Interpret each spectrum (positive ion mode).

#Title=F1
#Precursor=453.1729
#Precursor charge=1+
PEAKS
269.1150;11 = C17H17O3+ | 271.1302;9 = C17H19O3+ | 287.1253;12 = C17H19O4+ | 297.1097;13 | 297.1456;11 = C19H21O3+ | 301.1042;10 = C17H17O5+ | 301.1408;12 = C18H21O4+ | 311.1258;12 = C19H19O4+
315.1201;16 = C18H19O5+ | 329.1349;19 = C19H21O5+ | 339.1208;9 = C20H19O5+ | 343.1149;15 = C19H19O6+ | 343.1509;15 = C20H23O5+ | 347.1462;12 = C19H23O6+ | 357.1307;22 = C20H21O6+ (loss of C2H8O4) | 357.1669;15 = C21H25O5+ (loss of CH4O5)
361.1242;13 = C19H21O7+ (loss of C3H8O3) | 361.1606;11 = C20H25O6+ (loss of C2H4O4) | 371.1454;10 = C21H23O6+ (loss of CH6O4) | 375.1402;26 = C20H23O7+ (loss of C2H6O3) | 375.1773;12 = C21H27O6+ (loss of CH2O4) | 385.1249;11 = C21H21O7+ (loss of CH8O3) | 385.1616;10 | 389.1569;18 = C21H25O7+ (loss of CH2O2 + H2O)
389.1927;13 | 393.1517;13 = C20H25O8+ (loss of C2H4O2) | 399.1774;10 | 403.1361;23 = C21H23O8+ (loss of CH6O2) | 403.1721;17 | 407.1671;15 = C21H27O8+ (loss of CH2O2) | 417.1514;16 = C22H25O8+ (loss of 2 H2O) | 417.1877;21
421.1488;22 | 435.1620;31 = C22H27O9+ (loss of H2O) | 435.1985;21 | 453.1708;100 = C22H29O10+ precursor
Result: Likely formula C22H28O10 ([M+H]+, ion C22H29O10+). Observed at 331 s.

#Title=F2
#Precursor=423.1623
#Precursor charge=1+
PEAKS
175.0060;12 = C2H7O9+ | 241.1199;8 = C16H17O2+ | 243.0989;8 = C15H15O3+ | 253.1193;9 = C17H17O2+ | 257.1147;11 = C16H17O3+ | 267.0987;8 | 271.1304;11 = C17H19O3+ | 281.1144;8 = C18H17O3+
285.1093;13 = C17H17O4+ | 285.1460;8 = C18H21O3+ | 299.1252;15 = C18H19O4+ | 299.1614;8 = C19H23O3+ | 303.1191;10 = C17H19O5+ | 313.1040;11 = C18H17O5+ | 313.1396;8 | 317.1346;11 = C18H21O5+
327.1203;14 = C19H19O5+ (loss of C2H8O4) | 327.1557;11 = C20H23O4+ (loss of CH4O5) | 331.1141;11 = C18H19O6+ (loss of C3H8O3) | 331.1503;10 = C19H23O5+ (loss of C2H4O4) | 341.1716;9 | 345.1299;21 = C19H21O6+ (loss of C2H6O3) | 345.1666;9 = C20H25O5+ (loss of CH2O4) | 355.1510;8
359.1457;15 = C20H23O6+ (loss of CH2O2 + H2O) | 359.1823;11 | 363.1398;15 = C19H23O7+ (loss of C2H4O2) | 373.1252;14 = C20H21O7+ (loss of CH6O2) | 373.1615;10 | 377.1563;14 = C20H25O7+ (loss of CH2O2) | 387.1411;11 = C21H23O7+ (loss of 2 H2O) | 387.1769;16
391.1357;18 = C20H23O8+ (loss of CH4O) | 405.1514;27 = C21H25O8+ (loss of H2O) | 405.1875;19 | 423.1599;100 = C21H27O9+ precursor
Result: Likely formula C21H26O9 ([M+H]+, ion C21H27O9+). Observed at 323 s.

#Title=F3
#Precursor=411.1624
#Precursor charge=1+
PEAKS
227.1049;18 = C15H15O2+ | 229.1201;17 = C15H17O2+ | 231.0995;21 = C14H15O3+ | 241.0839;17 | 245.1152;24 = C15H17O3+ | 255.0992;23 | 259.0946;17 = C15H15O4+ | 259.1307;20 = C16H19O3+
269.1152;19 = C17H17O3+ | 273.1099;33 = C16H17O4+ | 273.1462;17 = C17H21O3+ | 287.1253;25 = C17H19O4+ | 291.1203;23 = C16H19O5+ | 301.1041;25 = C17H17O5+ | 301.1409;17 = C18H21O4+ | 305.1352;23 = C17H21O5+
315.1204;33 = C18H19O5+ (loss of C2H8O4) | 315.1560;26 = C19H23O4+ (loss of CH4O5) | 319.1147;25 = C17H19O6+ (loss of C3H8O3) | 319.1498;18 | 333.1306;45 = C18H21O6+ (loss of C2H6O3) | 333.1661;21 = C19H25O5+ (loss of CH2O4) | 343.1509;18 | 347.1461;27 = C19H23O6+ (loss of CH2O2 + H2O)
347.1822;20 | 351.1398;23 = C18H23O7+ (loss of C2H4O2) | 361.1248;37 = C19H21O7+ (loss of CH6O2) | 361.1615;21 | 365.1555;23 = C19H25O7+ (loss of CH2O2) | 375.1405;18 = C20H23O7+ (loss of 2 H2O) | 375.1772;23 | 379.1344;38 = C19H23O8+ (loss of CH4O)
393.1513;40 = C20H25O8+ (loss of H2O) | 393.1880;24 | 393.2713;70 | 411.1598;100 = C20H27O9+ precursor
Result: Likely formula C20H26O9 ([M+H]+, ion C20H27O9+). Observed at 338 s.

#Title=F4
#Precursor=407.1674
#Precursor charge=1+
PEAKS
227.1046;7 = C15H15O2+ | 241.1199;9 = C16H17O2+ | 245.1149;6 = C15H17O3+ | 255.0994;7 = C16H15O3+ | 255.1358;8 = C17H19O2+ | 259.1305;6 = C16H19O3+ | 269.1147;12 = C17H17O3+ | 269.1516;6 = C18H21O2+
273.1098;6 = C16H17O4+ | 283.1302;12 = C18H19O3+ | 285.1459;6 = C18H21O3+ | 287.1248;8 = C17H19O4+ | 297.1091;6 = C18H17O4+ | 297.1459;8 = C19H21O3+ | 301.1406;13 = C18H21O4+ | 311.1252;13 = C19H19O4+ (loss of C2H8O4)
311.1608;5 = C20H23O3+ (loss of CH4O5) | 315.1193;10 = C18H19O5+ (loss of C3H8O3) | 315.1559;8 = C19H23O4+ (loss of C2H4O4) | 325.1416;6 = C20H21O4+ (loss of CH6O4) | 325.1768;5 | 329.1353;19 = C19H21O5+ (loss of C2H6O3) | 329.1711;8 = C20H25O4+ (loss of CH2O4) | 333.1296;5 = C18H21O6+ (loss of C3H6O2)
343.1508;12 = C20H23O5+ (loss of CH2O2 + H2O) | 343.1877;8 | 347.1451;13 = C19H23O6+ (loss of C2H4O2) | 357.1293;11 = C20H21O6+ (loss of CH6O2) | 357.1666;6 | 361.1610;14 = C20H25O6+ (loss of CH2O2) | 371.1459;11 = C21H23O6+ (loss of 2 H2O) | 371.1823;9
375.1392;15 | 389.1564;23 = C21H25O7+ (loss of H2O) | 389.1930;13 | 407.1652;100 = C21H27O8+ precursor
Result: Likely formula C21H26O8 ([M+H]+, ion C21H27O8+). Observed at 351 s.

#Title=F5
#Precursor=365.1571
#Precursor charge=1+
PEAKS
171.1154;12 = C13H15+ | 185.0946;11 = C13H13O+ | 199.1100;16 = C14H15O+ | 203.1048;11 = C13H15O2+ | 213.0892;13 = C14H13O2+ | 213.1252;11 = C15H17O+ | 217.1204;11 = C14H17O2+ | 227.1048;17 = C15H15O2+
227.1407;9 = C16H19O+ | 229.1202;10 = C15H17O2+ | 231.0996;13 = C14H15O3+ | 231.1360;12 = C15H19O2+ | 241.1201;21 = C16H17O2+ | 243.1357;10 = C16H19O2+ | 245.1151;21 = C15H17O3+ | 255.0989;12 = C16H15O3+
255.1352;10 = C17H19O2+ | 259.1307;20 = C16H19O3+ | 269.1150;19 = C17H17O3+ (loss of C2H8O4) | 273.1097;18 = C16H17O4+ (loss of C3H8O3) | 273.1461;14 = C17H21O3+ (loss of C2H4O4) | 283.1301;9 = C18H19O3+ (loss of CH6O4) | 287.1251;29 = C17H19O4+ (loss of C2H6O3) | 287.1618;11 = C18H23O3+ (loss of CH2O4)
301.1407;24 = C18H21O4+ (loss of CH2O2 + H2O) | 301.1772;10 | 305.1353;21 = C17H21O5+ (loss of C2H4O2) | 315.1195;17 = C18H19O5+ (loss of CH6O2) | 319.1512;22 = C18H23O5+ (loss of CH2O2) | 319.1861;10 | 329.1358;18 = C19H21O5+ (loss of 2 H2O) | 329.1716;16
333.1282;20 | 347.1453;37 = C19H23O6+ (loss of H2O) | 347.1823;25 | 365.1545;100 = C19H25O7+ precursor
Result: Likely formula C19H24O7 ([M+H]+, ion C19H25O7+). Observed at 338 s.

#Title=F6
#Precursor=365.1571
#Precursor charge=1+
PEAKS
157.0998;10 = C12H13+ | 171.1154;11 = C13H15+ | 173.0945;9 = C12H13O+ | 185.0945;10 = C13H13O+ | 199.1100;13 = C14H15O+ | 203.1046;13 = C13H15O2+ | 213.0889;9 = C14H13O2+ | 213.1253;11 = C15H17O+
215.1046;9 = C14H15O2+ | 217.1205;15 = C14H17O2+ | 227.1047;18 = C15H15O2+ | 231.0996;13 = C14H15O3+ | 241.1199;14 = C16H17O2+ | 245.1152;19 = C15H17O3+ | 255.1356;13 = C17H19O2+ | 259.1306;22 = C16H19O3+
269.1150;13 = C17H17O3+ (loss of C2H8O4) | 269.1513;13 = C18H21O2+ (loss of CH4O5) | 273.1097;18 = C16H17O4+ (loss of C3H8O3) | 273.1459;13 = C17H21O3+ (loss of C2H4O4) | 287.1254;28 = C17H19O4+ (loss of C2H6O3) | 287.1615;15 = C18H23O3+ (loss of CH2O4) | 291.1195;9 = C16H19O5+ (loss of C3H6O2) | 301.1410;14 = C18H21O4+ (loss of CH2O2 + H2O)
301.1774;14 | 305.1350;22 = C17H21O5+ (loss of C2H4O2) | 315.1205;17 = C18H19O5+ (loss of CH6O2) | 315.1563;11 | 319.1508;19 = C18H23O5+ (loss of CH2O2) | 319.1868;11 | 329.1717;17 | 333.1299;24 = C18H21O6+ (loss of CH4O)
333.1657;10 | 347.1456;29 = C19H23O6+ (loss of H2O) | 347.1818;25 | 365.1549;100 = C19H25O7+ precursor
Result: Likely formula C19H24O7 ([M+H]+, ion C19H25O7+). Observed at 376 s.

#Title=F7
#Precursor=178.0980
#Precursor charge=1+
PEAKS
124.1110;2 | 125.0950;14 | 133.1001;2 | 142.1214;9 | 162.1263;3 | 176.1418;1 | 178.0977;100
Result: Losses from the precursor: HCl to 142.1214. Small ions: 142.1214 C8H16NO+, 133.1001 C10H13+, 125.0950 C8H13O+. No confident formula. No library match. Observed at 346 s.

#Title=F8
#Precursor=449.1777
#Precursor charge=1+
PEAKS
255.1349;4 = C17H19O2+ | 267.1354;4 = C18H19O2+ | 269.1151;4 = C17H17O3+ | 279.1361;4 = C19H19O2+ | 283.1307;5 = C18H19O3+ | 297.1458;5 = C19H21O3+ | 307.1309;4 = C20H19O3+ | 311.1247;7 = C19H19O4+
325.1407;8 = C20H21O4+ | 325.1763;5 = C21H25O3+ | 327.1567;4 = C20H23O4+ | 329.1350;5 = C19H21O5+ | 339.1205;5 = C20H19O5+ | 339.1564;5 = C21H23O4+ | 343.1499;5 | 353.1353;7 = C21H21O5+ (loss of C2H8O4)
353.1710;5 = C22H25O4+ (loss of CH4O5) | 357.1292;6 = C20H21O6+ (loss of C3H8O3) | 357.1666;4 = C21H25O5+ (loss of C2H4O4) | 367.1511;5 = C22H23O5+ (loss of CH6O4) | 371.1454;12 = C21H23O6+ (loss of C2H6O3) | 371.1825;6 = C22H27O5+ (loss of CH2O4) | 385.1238;5 = C21H21O7+ (loss of C2H8O2) | 385.1612;9 = C22H25O6+ (loss of CH2O2 + H2O)
385.1974;7 | 389.1569;7 = C21H25O7+ (loss of C2H4O2) | 399.1412;8 = C22H23O7+ (loss of CH6O2) | 399.1773;5 | 403.1720;9 = C22H27O7+ (loss of CH2O2) | 413.1567;10 = C23H25O7+ (loss of 2 H2O) | 413.1927;11 | 417.1538;10
431.1307;4 | 431.1670;21 = C23H27O8+ (loss of H2O) | 431.2033;14 | 449.1756;100 = C23H29O9+ precursor
Result: Likely formula C23H28O9 ([M+H]+, ion C23H29O9+). Observed at 335 s.

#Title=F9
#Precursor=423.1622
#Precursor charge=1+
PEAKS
215.1050;6 = C14H15O2+ | 241.1201;6 = C16H17O2+ | 243.0993;8 = C15H15O3+ | 257.1149;8 = C16H17O3+ | 257.1512;7 = C17H21O2+ | 267.1353;7 = C18H19O2+ | 271.0941;6 = C16H15O4+ | 271.1306;9 = C17H19O3+
281.1516;6 = C19H21O2+ | 285.1093;9 = C17H17O4+ | 285.1461;9 = C18H21O3+ | 299.1251;11 = C18H19O4+ | 299.1615;9 = C19H23O3+ | 303.1199;7 = C17H19O5+ | 313.1053;7 | 313.1407;12 = C19H21O4+
317.1352;10 = C18H21O5+ | 327.1208;8 = C19H19O5+ (loss of C2H8O4) | 327.1559;13 = C20H23O4+ (loss of CH4O5) | 331.1143;10 = C18H19O6+ (loss of C3H8O3) | 331.1506;9 = C19H23O5+ (loss of C2H4O4) | 345.1300;13 = C19H21O6+ (loss of C2H6O3) | 345.1666;17 = C20H25O5+ (loss of CH2O4) | 355.1508;8
359.1449;7 = C20H23O6+ (loss of CH2O2 + H2O) | 359.1818;11 | 363.1400;12 = C19H23O7+ (loss of C2H4O2) | 373.1242;9 = C20H21O7+ (loss of CH6O2) | 373.1618;14 | 377.1546;8 | 387.1767;13 | 391.1354;16 = C20H23O8+ (loss of CH4O)
391.1720;12 | 405.1509;13 = C21H25O8+ (loss of H2O) | 405.1874;21 | 423.1596;100 = C21H27O9+ precursor
Result: Likely formula C21H26O9 ([M+H]+, ion C21H27O9+). Observed at 376 s.

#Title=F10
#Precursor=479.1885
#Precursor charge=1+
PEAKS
309.1446;5 | 323.1261;7 | 327.1561;6 = C20H23O4+ | 337.1406;7 = C21H21O4+ | 341.1346;8 = C20H21O5+ | 341.1716;5 = C21H25O4+ | 355.1504;8 = C21H23O5+ | 355.1878;5 = C22H27O4+
359.1445;6 | 365.1714;5 = C23H25O4+ | 369.1300;7 = C21H21O6+ | 369.1661;5 = C22H25O5+ | 373.1609;7 = C21H25O6+ | 383.1461;11 = C22H23O6+ (loss of C2H8O4) | 383.1806;7 | 387.1413;10 = C21H23O7+ (loss of C3H8O3)
397.1617;6 = C23H25O6+ (loss of CH6O4) | 397.1967;6 | 401.1563;16 = C22H25O7+ (loss of C2H6O3) | 401.1925;6 = C23H29O6+ (loss of CH2O4) | 411.1412;6 = C23H23O7+ (loss of CH8O3) | 415.1360;6 = C22H23O8+ (loss of C2H8O2) | 415.1722;13 = C23H27O7+ (loss of CH2O2 + H2O) | 415.2080;7
419.1669;8 = C22H27O8+ (loss of C2H4O2) | 425.1924;6 | 429.1517;12 = C23H25O8+ (loss of CH6O2) | 429.1879;7 | 433.1826;9 = C23H29O8+ (loss of CH2O2) | 443.1665;12 = C24H27O8+ (loss of 2 H2O) | 443.2032;13 | 447.1628;11
461.1394;5 | 461.1770;21 = C24H29O9+ (loss of H2O) | 461.2139;15 | 479.1858;100 = C24H31O10+ precursor
Result: Likely formula C24H30O10 ([M+H]+, ion C24H31O10+). Observed at 332 s.

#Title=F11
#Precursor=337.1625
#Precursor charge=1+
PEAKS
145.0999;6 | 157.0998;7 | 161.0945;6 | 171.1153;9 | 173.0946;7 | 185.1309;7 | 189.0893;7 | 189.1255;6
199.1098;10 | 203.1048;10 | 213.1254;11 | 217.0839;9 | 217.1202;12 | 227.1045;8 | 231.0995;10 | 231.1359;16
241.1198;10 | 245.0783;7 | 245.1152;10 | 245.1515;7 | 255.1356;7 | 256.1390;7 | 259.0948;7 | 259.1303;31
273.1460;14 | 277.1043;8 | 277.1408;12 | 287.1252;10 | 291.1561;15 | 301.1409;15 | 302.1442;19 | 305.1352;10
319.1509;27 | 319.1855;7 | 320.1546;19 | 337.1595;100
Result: Losses from the precursor: H2O to 319.1509, 2 H2O to 301.1409, CH2O2 to 291.1561, CH2O2 + H2O to 273.1460. Small ions: 171.1153 C13H15+, 157.0998 C12H13+, 145.0999 C11H13+. No confident formula. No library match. Observed at 363 s.

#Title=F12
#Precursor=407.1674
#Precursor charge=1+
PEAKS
131.1167;12 | 143.1166;39 | 213.0892;5 = C14H13O2+ | 227.1048;6 = C15H15O2+ | 241.1197;6 = C16H17O2+ | 243.1353;5 = C16H19O2+ | 255.0990;5 = C16H15O3+ | 255.1356;8 = C17H19O2+
259.1301;5 = C16H19O3+ | 269.1150;8 = C17H17O3+ | 269.1509;6 = C18H21O2+ | 283.1302;10 = C18H19O3+ | 283.1667;6 = C19H23O2+ | 287.1250;9 = C17H19O4+ | 297.1095;7 = C18H17O4+ | 297.1460;6 = C19H21O3+
301.1407;12 = C18H21O4+ | 311.1252;9 = C19H19O4+ (loss of C2H8O4) | 311.1609;6 = C20H23O3+ (loss of CH4O5) | 315.1197;9 = C18H19O5+ (loss of C3H8O3) | 315.1559;9 = C19H23O4+ (loss of C2H4O4) | 329.1353;15 = C19H21O5+ (loss of C2H6O3) | 329.1713;9 = C20H25O4+ (loss of CH2O4) | 343.1509;10 = C20H23O5+ (loss of CH2O2 + H2O)
343.1869;7 | 347.1452;12 = C19H23O6+ (loss of C2H4O2) | 347.1812;5 | 357.1292;9 = C20H21O6+ (loss of CH6O2) | 357.1664;7 | 361.1613;11 = C20H25O6+ (loss of CH2O2) | 371.1458;6 = C21H23O6+ (loss of 2 H2O) | 371.1825;9
375.1391;16 | 389.1556;19 = C21H25O7+ (loss of H2O) | 389.1918;16 | 407.1642;100 = C21H27O8+ precursor
Result: Likely formula C21H26O8 ([M+H]+, ion C21H27O8+). Observed at 364 s.

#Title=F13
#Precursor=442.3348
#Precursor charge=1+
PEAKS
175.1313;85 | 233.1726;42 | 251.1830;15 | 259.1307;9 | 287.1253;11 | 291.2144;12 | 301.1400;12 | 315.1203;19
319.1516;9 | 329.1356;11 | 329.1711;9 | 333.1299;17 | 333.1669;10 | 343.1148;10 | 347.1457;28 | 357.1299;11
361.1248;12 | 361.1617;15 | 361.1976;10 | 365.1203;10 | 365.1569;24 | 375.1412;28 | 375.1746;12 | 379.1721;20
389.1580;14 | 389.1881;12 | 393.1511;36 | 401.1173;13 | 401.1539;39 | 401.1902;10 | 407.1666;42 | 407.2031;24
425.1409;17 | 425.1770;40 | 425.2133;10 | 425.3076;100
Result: Losses from the precursor: NH3 to 425.3076. No confident formula. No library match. Observed at 372 s.

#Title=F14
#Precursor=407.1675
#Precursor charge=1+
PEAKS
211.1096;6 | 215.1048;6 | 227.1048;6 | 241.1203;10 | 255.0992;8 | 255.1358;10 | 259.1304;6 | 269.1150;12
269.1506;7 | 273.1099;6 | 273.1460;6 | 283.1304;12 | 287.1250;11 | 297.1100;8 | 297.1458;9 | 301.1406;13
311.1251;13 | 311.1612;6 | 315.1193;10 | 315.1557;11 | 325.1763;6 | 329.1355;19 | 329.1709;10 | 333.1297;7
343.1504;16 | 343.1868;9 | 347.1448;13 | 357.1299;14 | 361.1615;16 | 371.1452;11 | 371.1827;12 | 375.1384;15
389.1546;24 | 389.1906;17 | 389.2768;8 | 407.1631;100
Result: Losses from the precursor: 2 H2O to 371.1452, CH2O2 to 361.1615, CH2O2 + H2O to 343.1504, C6H12O6 to 227.1048. No confident formula. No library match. Observed at 333 s.

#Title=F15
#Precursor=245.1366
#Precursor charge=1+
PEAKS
121.1002;7 = C9H13+ | 125.0950;41 = C8H13O+ | 135.0793;19 = C9H11O+ | 135.1156;3 | 139.1106;4 = C9H15O+ | 145.0999;2 | 153.0896;100 = C9H13O2+ (loss of C3H8O3) | 163.0740;3
163.1103;5 = C11H15O+ (loss of CH6O4) | 167.1052;7 = C10H15O2+ (loss of C2H6O3) | 171.1000;4 = C9H15O3+ (loss of C3H6O2) | 181.0843;33 = C10H13O3+ (loss of C2H8O2) | 185.0947;2 | 185.1156;4 | 199.0947;16 = C10H15O4+ (loss of C2H6O) | 213.1101;4 = C11H17O4+ (loss of CH4O)
227.1258;3 | 245.1361;10 = C12H21O5+ precursor
Result: Tentatively dimethyl 4-oxodecanedioate, COC(=O)CCCCCC(=O)CCC(=O)OC or a related isomer (C12H20O5, [M+H]+). Observed at 374 s.
Possible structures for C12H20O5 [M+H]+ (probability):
- dimethyl 4-oxodecanedioate, COC(=O)CCCCCC(=O)CCC(=O)OC, p=0.38
- dimethyl 5-oxodecanedioate, COC(=O)CCCCC(=O)CCCC(=O)OC, p=0.04
- dimethyl 2-(3-oxobutyl)hexanedioate, COC(=O)CCCC(CCC(C)=O)C(=O)OC, p=0.03
- none of these, p=0.55

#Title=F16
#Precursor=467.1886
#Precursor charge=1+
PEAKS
141.0534;30 = C7H9O3+ | 218.9551;47 | 269.1151;11 = C17H17O3+ | 283.1302;15 = C18H19O3+ | 297.1096;11 | 301.1408;12 = C18H21O4+ | 311.1254;16 | 325.1404;16 = C20H21O4+
329.1352;18 = C19H21O5+ | 343.1509;18 = C20H23O5+ | 353.1354;16 = C21H21O5+ | 357.1296;19 = C20H21O6+ | 357.1671;12 = C21H25O5+ | 371.1461;23 = C21H23O6+ (loss of C2H8O4) | 371.1814;11 = C22H27O5+ (loss of CH4O5) | 375.1397;12 = C20H23O7+ (loss of C3H8O3)
385.1259;12 = C21H21O7+ (loss of C2H10O3) | 385.1618;12 = C22H25O6+ (loss of CH6O4) | 389.1214;12 | 389.1566;27 = C21H25O7+ (loss of C2H6O3) | 399.1409;17 = C22H23O7+ (loss of CH8O3) | 401.0114;18 | 403.1363;15 = C21H23O8+ (loss of C2H8O2) | 403.1723;21 = C22H27O7+ (loss of CH2O2 + H2O)
407.1671;13 = C21H27O8+ (loss of C2H4O2) | 417.1515;28 = C22H25O8+ (loss of CH6O2) | 421.1827;16 = C22H29O8+ (loss of CH2O2) | 431.1667;22 = C23H27O8+ (loss of 2 H2O) | 431.2027;19 | 435.1248;15 | 435.1635;19 | 449.0148;27
449.1406;13 | 449.1777;39 = C23H29O9+ (loss of H2O) | 449.2138;17 | 467.1858;100 = C23H31O10+ precursor
Result: Likely formula C23H30O10 ([M+H]+, ion C23H31O10+). A better scan would help confirm this. Observed at 332 s.

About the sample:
Acquired on: Orbitrap Fusion
Preparation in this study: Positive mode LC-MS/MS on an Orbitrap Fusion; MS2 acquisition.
Method: positive mode, MS2, Orbitrap Fusion
Project: DOM Interlab-LCMS 2021 - lab20
Keywords: Marine DOM, algal extracts, interlab study
